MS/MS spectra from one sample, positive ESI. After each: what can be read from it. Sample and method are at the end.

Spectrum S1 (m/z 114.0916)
Tall, 30-100%: 70.066 [C4H8N+ (loss of C2H4O)]; 114.091 [C6H12NO+ (precursor)]
Medium, 5-30%: 68.050 [C4H6N+ (loss of C2H6O)]; 69.070 [C5H9+ (loss of CH3NO)]; 70.029 [C3H4NO+ (loss of C3H8)]; 79.055 [C6H7+ (loss of H2O + NH3)]; 96.008; 96.081 [C6H10N+ (loss of H2O)]
Short, 0-5%: 56.050; 58.066; 67.055; 69.034 [C4H5O+ (loss of C2H7N)]; 71.050; 72.081; 72.937; 74.024; 86.060 [C4H8NO+ (loss of C2H4)]; 88.076; 91.001; 95.024; 97.065 [C6H9O+ (loss of NH3)]; 112.076
Assignment: C6H12NO+; most likely C6H11NO as [M+H]+. No structure assigned. Estimated probability 0.79. RT = 184 s

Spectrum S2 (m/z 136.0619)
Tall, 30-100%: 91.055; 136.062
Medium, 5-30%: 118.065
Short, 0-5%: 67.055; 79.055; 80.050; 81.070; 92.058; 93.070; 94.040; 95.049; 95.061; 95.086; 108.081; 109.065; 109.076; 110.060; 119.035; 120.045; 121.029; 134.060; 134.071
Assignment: Composition C5H6N5+; not identified further. RT = 185 s

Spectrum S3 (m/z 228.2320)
Tall, 30-100%: 228.232 [C14H30NO+ (precursor)]
Medium, 5-30%: 55.055 [C4H7+ (loss of C10H23NO)]; 57.071 [C4H9+ (loss of C10H21NO)]; 60.045 [C2H6NO+ (loss of C12H24)]; 67.055 [C5H7+ (loss of C9H23NO)]; 69.070 [C5H9+ (loss of C9H21NO)]; 71.086 [C5H11+ (loss of C9H19NO)]; 81.070 [C6H9+ (loss of C8H21NO)]; 82.065 [C5H8N+ (loss of C9H22O)]; 83.086 [C6H11+ (loss of C8H19NO)]; 88.076 [C4H10NO+ (loss of C10H20)]; 90.977; 93.070 [C7H9+ (loss of C7H21NO)]; 95.086 [C7H11+ (loss of C7H19NO)]; 107.060; 109.101 [C8H13+ (loss of C6H17NO)]; 124.087; 148.086; 163.965
Short, 0-5%: 71.050 [C4H7O+ (loss of C10H23N)]; 97.101 [C7H13+ (loss of C7H17NO)]; 102.091 [C5H12NO+ (loss of C9H18)]
Assignment: Tentative composition C14H30NO+. Estimated probability 0.86. RT = 185 s.
Chance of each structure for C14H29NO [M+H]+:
7% Tetradecanamide, CCCCCCCCCCCCCC(N)=O
93% none of these

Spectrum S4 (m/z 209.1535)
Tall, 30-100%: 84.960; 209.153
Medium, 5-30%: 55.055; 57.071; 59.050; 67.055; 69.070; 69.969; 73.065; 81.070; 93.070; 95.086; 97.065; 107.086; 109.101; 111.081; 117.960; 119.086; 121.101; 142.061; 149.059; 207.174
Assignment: By mass alone: 121.101 C9H13+, 119.086 C9H11+, 111.081 C7H11O+, 109.101 C8H13+, 107.086 C8H11+, 97.065 C6H9O+, 95.086 C7H11+, 93.070 C7H9+, 81.070 C6H9+, 73.065 C4H9O+, 69.070 C5H9+, 67.055 C5H7+, 59.050 C3H7O+, 57.071 C4H9+. RT = 186 s

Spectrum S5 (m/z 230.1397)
Tall, 30-100%: 228.232; 230.140 [C12H16N5+ (precursor)]
Medium, 5-30%: 57.071 [C4H9+ (loss of C8H7N5)]; 60.045; 107.061 [C6H7N2+ (loss of C6H9N3)]; 124.087 [C6H10N3+ (loss of C6H6N2)]; 148.087 [C8H10N3+ (loss of C4H6N2)]; 149.082 [C7H9N4+ (loss of C5H7N)]
Short, 0-5%: 58.066 [C3H8N+ (loss of C9H8N4)]; 66.034; 67.055 [C5H7+ (loss of C7H9N5)]; 69.070 [C5H9+ (loss of C7H7N5)]; 71.086 [C5H11+ (loss of C7H5N5)]; 81.070 [C6H9+ (loss of C6H7N5)]; 82.066 [C5H8N+ (loss of C7H8N4)]; 83.086 [C6H11+ (loss of C6H5N5)]; 93.070; 95.086 [C7H11+ (loss of C5H5N5)]; 105.034; 109.101 [C8H13+ (loss of C4H3N5)]; 151.039; 189.113 [C10H13N4+ (loss of C2H3N)]
Assignment: Tentative composition C12H16N5+. Likely class: Diazines. Estimated probability 0.81. RT = 187 s

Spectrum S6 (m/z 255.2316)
Tall, 30-100%: 55.055 [C4H7+]; 57.071 [C4H9+ (loss of C12H22O2)]; 67.055 [C5H7+ (loss of C11H24O2)]; 69.070 [C5H9+ (loss of C11H22O2)]; 71.086 [C5H11+ (loss of C11H20O2)]; 81.070 [C6H9+ (loss of C10H22O2)]; 83.086 [C6H11+ (loss of C10H20O2)]; 95.086 [C7H11+ (loss of C9H20O2)]; 109.101 [C8H13+ (loss of C8H18O2)]; 195.138; 239.158
Medium, 5-30%: 79.055 [C6H7+ (loss of C10H24O2)]; 93.070 [C7H9+ (loss of C9H22O2)]; 97.101 [C7H13+ (loss of C9H18O2)]; 107.086 [C8H11+ (loss of C8H20O2)]; 111.081 [C7H11O+ (loss of C9H20O)]; 121.101 [C9H13+ (loss of C7H18O2)]; 123.117 [C9H15+ (loss of C7H16O2)]; 149.132; 167.143 [C11H19O+ (loss of C5H12O)]; 219.211 [C16H27+ (loss of 2 H2O)]; 237.184
Assignment: Composition C16H31O2+; not identified further. Likely class: Fatty Acyls. Estimated probability 1.00. RT = 188 s

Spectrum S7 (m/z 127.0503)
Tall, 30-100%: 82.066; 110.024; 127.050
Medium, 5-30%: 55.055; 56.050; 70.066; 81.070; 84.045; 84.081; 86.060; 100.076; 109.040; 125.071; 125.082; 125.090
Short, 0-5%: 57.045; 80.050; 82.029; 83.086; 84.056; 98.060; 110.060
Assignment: C5H7N2O2+; most likely C5H6N2O2 as [M+H]+. No structure assigned. RT = 189 s

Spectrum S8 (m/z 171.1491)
Tall, 30-100%: 72.045 [C3H6NO+ (loss of C6H13N)]; 89.071 [C3H9N2O+ (loss of C6H10)]; 93.058 [C6H7N+•]; 171.149 [C9H19N2O+ (precursor)]
Medium, 5-30%: 55.055 [C4H7+ (loss of C5H12N2O)]; 83.086 [C6H11+ (loss of C3H8N2O)]; 84.045 [C4H6NO+ (loss of C5H13N)]; 86.097 [C5H12N+ (loss of C4H7NO)]; 92.050 [C6H6N+ (loss of C3H13NO)]; 130.050
Short, 0-5%: 67.055; 69.070 [C5H9+ (loss of C4H10N2O)]; 72.081 [C4H10N+ (loss of C5H9NO)]; 74.024; 81.070; 94.061; 109.101; 126.091; 128.951; 130.086; 132.102; 149.940
Assignment: C9H19N2O+; most likely C9H18N2O as [M+H]+. No structure assigned. Estimated probability 0.88. RT = 189 s.
Chance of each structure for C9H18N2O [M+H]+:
35% 3-Cyclohexyl-1,1-dimethylurea, CN(C)C(=O)NC1CCCCC1
65% none of these

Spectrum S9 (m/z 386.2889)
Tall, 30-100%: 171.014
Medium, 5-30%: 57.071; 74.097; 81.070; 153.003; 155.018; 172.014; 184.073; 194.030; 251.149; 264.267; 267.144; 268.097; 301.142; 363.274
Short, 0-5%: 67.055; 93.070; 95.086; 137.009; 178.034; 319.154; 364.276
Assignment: By mass alone: 81.070 C6H9+, 74.097 C4H12N+, 57.071 C4H9+. RT = 190 s

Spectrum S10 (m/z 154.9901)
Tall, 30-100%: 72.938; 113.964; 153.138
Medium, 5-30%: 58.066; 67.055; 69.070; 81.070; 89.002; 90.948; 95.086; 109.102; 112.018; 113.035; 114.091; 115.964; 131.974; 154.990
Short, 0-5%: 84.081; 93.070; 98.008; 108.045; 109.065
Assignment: Reads as inorganic or metal-containing ion. A better scan would help confirm this. Estimated probability 0.78. RT = 190 s

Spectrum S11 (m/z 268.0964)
Tall, 30-100%: 184.112 [C13H14N+ (loss of C3O3)]; 212.107 [C14H14NO+ (loss of C2O2)]; 268.096 [C16H14NO3+ (precursor)]
Medium, 5-30%: 69.070; 81.070 [C6H9+ (loss of C10H5NO3)]
Short, 0-5%: 55.055 [C4H7+]; 57.071; 67.055 [C5H7+]; 71.086; 73.029 [C3H5O2+ (loss of C13H9NO)]; 83.086; 93.070 [C7H9+ (loss of C9H5NO3)]; 95.086; 97.101; 109.102; 121.101; 172.977; 185.116; 213.110; 228.231; 240.101; 251.200
Assignment: Tentative composition C16H14NO3+. Estimated probability 0.88. RT = 190 s.
Chance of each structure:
30% Coumarin 343, O=C(O)c1cc2cc3c4c(c2oc1=O)CCCN4CCC3 as [M+H-H2O]+
5% CN(C)c1ccc(-c2c(O)c(=O)c2=O)c2ccccc12 as [M+H]+
4% Cc1cc(=O)oc2c1c(=O)n1c3c(cccc23)CCC1 as [M+H]+
61% none of these

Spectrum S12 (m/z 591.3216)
Tall, 30-100%: 278.190 [C20H24N+]
Medium, 5-30%: 84.081 [C5H10N+]; 91.054 [C7H7+]; 105.070 [C8H9+]; 117.070 [C9H9+]; 155.086 [C12H11+]; 191.085 [C15H11+]; 233.132 [C18H17+]; 279.192
Short, 0-5%: 86.096; 129.070; 179.086; 205.101; 218.110
Assignment: Tentative composition C38H43N2O4+. Estimated probability 0.71. RT = 190 s

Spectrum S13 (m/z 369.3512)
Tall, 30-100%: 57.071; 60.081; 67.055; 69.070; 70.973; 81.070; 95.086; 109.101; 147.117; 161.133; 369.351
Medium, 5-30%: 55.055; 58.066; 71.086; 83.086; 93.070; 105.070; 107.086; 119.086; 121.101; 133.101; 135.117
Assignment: By mass alone: 161.133 C12H17+, 147.117 C11H15+, 135.117 C10H15+, 133.101 C10H13+, 121.101 C9H13+, 119.086 C9H11+, 109.101 C8H13+, 107.086 C8H11+, 105.070 C8H9+, 95.086 C7H11+, 93.070 C7H9+, 83.086 C6H11+, 81.070 C6H9+, 71.086 C5H11+, 69.070 C5H9+, 67.055 C5H7+, 60.081 C3H10N+, 57.071 C4H9+. RT = 191 s

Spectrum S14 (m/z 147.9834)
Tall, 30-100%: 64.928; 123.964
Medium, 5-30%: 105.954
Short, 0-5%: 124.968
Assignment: Reads as inorganic or metal-containing ion. Estimated probability 0.80. RT = 191 s

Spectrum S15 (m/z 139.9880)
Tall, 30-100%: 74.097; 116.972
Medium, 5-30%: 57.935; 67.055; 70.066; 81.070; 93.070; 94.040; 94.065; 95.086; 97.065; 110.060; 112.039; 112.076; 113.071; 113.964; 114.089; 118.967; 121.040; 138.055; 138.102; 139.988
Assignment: No annotation. RT = 192 s

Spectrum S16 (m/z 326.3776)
Tall, 30-100%: 326.377 [C22H48N+ (precursor)]
Medium, 5-30%: 57.071 [C4H9+]; 186.221 [C12H28N+ (loss of C10H20)]
Short, 0-5%: 55.055 [C4H7+]; 58.066 [C3H8N+]; 67.055; 69.070 [C5H9+]; 71.086 [C5H11+]; 81.070; 83.086 [C6H11+]; 85.101 [C6H13+]; 89.060; 95.016; 95.086; 98.985; 107.085; 109.101; 111.117 [C8H15+]; 121.100; 133.086; 184.206 [C12H26N+ (loss of C10H22)]; 187.224
Assignment: Likely Didecyl-dimethylammonium, CCCCCCCCCC[N+](C)(C)CCCCCCCCCC or a close isomer (C22H48N, [M]+). Likely class: Organonitrogen compounds. Estimated probability 0.89. RT = 192 s.
Chance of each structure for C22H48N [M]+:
89% Didecyl-dimethylammonium, CCCCCCCCCC[N+](C)(C)CCCCCCCCCC
11% none of these

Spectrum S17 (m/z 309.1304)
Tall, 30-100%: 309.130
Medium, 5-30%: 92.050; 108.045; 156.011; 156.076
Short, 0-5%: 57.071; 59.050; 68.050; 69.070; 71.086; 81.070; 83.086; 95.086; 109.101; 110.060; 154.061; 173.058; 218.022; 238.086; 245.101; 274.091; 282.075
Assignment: Tentative composition C14H22NaO6+. A better scan would help confirm this. RT = 192 s

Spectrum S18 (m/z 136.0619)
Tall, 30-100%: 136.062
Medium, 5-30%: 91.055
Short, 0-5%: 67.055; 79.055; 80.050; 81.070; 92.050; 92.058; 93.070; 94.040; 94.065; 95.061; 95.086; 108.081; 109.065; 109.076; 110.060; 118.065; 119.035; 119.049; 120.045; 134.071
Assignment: Tentative composition C5H6N5+. RT = 196 s

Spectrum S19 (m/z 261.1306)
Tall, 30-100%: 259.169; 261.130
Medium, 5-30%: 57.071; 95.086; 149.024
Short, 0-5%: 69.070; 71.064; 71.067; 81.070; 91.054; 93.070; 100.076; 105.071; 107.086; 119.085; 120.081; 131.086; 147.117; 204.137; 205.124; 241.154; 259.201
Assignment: Composition C10H22NaO6+; not identified further. Another ion of the same compound would help confirm this. RT = 196 s

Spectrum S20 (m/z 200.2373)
Tall, 30-100%: 74.097 [C4H12N+ (loss of C9H18)]; 200.237 [C13H30N+ (precursor)]
Medium, 5-30%: 55.055 [C4H7+ (loss of C9H23N)]; 57.071 [C4H9+ (loss of C9H21N)]; 67.055; 69.070 [C5H9+ (loss of C8H21N)]; 70.029; 70.066; 71.086 [C5H11+ (loss of C8H19N)]; 72.045; 75.100; 81.070; 83.086 [C6H11+ (loss of C7H19N)]; 86.097 [C5H12N+ (loss of C8H18)]; 91.054; 92.058; 93.070; 95.086; 100.076; 114.055; 121.101; 128.951
Assignment: Tentative composition C13H30N+. Estimated probability 0.81. RT = 196 s

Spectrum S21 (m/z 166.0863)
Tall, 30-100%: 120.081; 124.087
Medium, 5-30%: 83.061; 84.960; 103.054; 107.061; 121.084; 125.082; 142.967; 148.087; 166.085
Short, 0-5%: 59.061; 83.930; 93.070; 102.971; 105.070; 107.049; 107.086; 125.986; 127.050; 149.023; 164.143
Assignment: Likely Phenylalanine, NC(Cc1ccccc1)C(=O)O or a close isomer (C9H11NO2, [M+H]+). RT = 197 s

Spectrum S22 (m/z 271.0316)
Tall, 30-100%: 108.045 [C6H6NO+ (loss of C3H5N3OS2)]; 156.011 [C6H6NO2S+ (loss of C3H5N3S)]; 269.100; 271.032 [C9H11N4O2S2+ (precursor)]
Medium, 5-30%: 55.055 [C4H7+]; 57.071; 65.039 [C5H5+]; 67.055 [C5H7+]; 68.050 [C4H6N+]; 69.070 [C5H9+]; 70.921; 71.086; 81.070 [C6H9+ (loss of C3H2N4O2S2)]; 92.050 [C6H6N+ (loss of C3H5N3O2S2)]; 95.086 [C7H11+ (loss of C2N4O2S2)]; 109.102; 110.060 [C6H8NO+ (loss of C3H3N3OS2)]; 116.028 [C3H6N3S+ (loss of C6H5NO2S)]; 124.087 [C6H10N3+ (loss of C3HNO2S2)]; 148.087 [C8H10N3+ (loss of CHNO2S2)]; 185.115; 254.247
Assignment: Tentatively sulfamethizole, Cc1nnc(NS(=O)(=O)c2ccc(N)cc2)s1 (C9H10N4O2S2, [M+H]+). Likely class: Benzene and substituted derivatives. Estimated probability 0.63. RT = 197 s.
Chance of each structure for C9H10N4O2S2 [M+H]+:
63% sulfamethizole, Cc1nnc(NS(=O)(=O)c2ccc(N)cc2)s1
37% none of these

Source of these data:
MS platform: Q Exactive Plus
Run type: pooled QC
Method: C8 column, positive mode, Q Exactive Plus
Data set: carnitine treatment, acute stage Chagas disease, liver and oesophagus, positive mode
